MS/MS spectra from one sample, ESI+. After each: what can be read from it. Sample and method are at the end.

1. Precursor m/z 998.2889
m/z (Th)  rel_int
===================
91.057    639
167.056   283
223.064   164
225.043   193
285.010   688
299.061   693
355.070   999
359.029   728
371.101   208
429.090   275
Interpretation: Reads as siloxane background ion. RT 694 s.

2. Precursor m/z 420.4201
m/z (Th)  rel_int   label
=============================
83.086    999       C6H11+
95.086    161       C7H11+
97.101    165       C7H13+
100.076   201       C5H10NO+
109.101   122       C8H13+
303.304   196       C22H39+
321.315   202       C22H41O+ (loss of C6H13N)
338.342   690       C22H44NO+ (loss of C6H10)
364.356   138       C24H46NO+ (loss of C4H8)
420.421   274       C28H54NO+ precursor
Interpretation: Ion formula probably C28H54NO+. RT 694 s.

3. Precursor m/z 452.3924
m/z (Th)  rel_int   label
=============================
81.070    700       C6H9+
83.086    420       C6H11+
95.086    540       C7H11+
97.101    268       C7H13+
109.102   402       C8H13+
121.101   277       C9H13+
301.289   353
319.299   999       C22H39O+
336.326   707       C22H42NO+
353.287   568
Interpretation: Ion formula probably C24H54NO6+. A better scan would help confirm this. RT 694 s.

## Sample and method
Mass spectrometer: Q-Exactive
Run type: blank
Method: Q-Exactive LC-MS/MS
Data set: DOM Scripps Pier - 02162016
Repository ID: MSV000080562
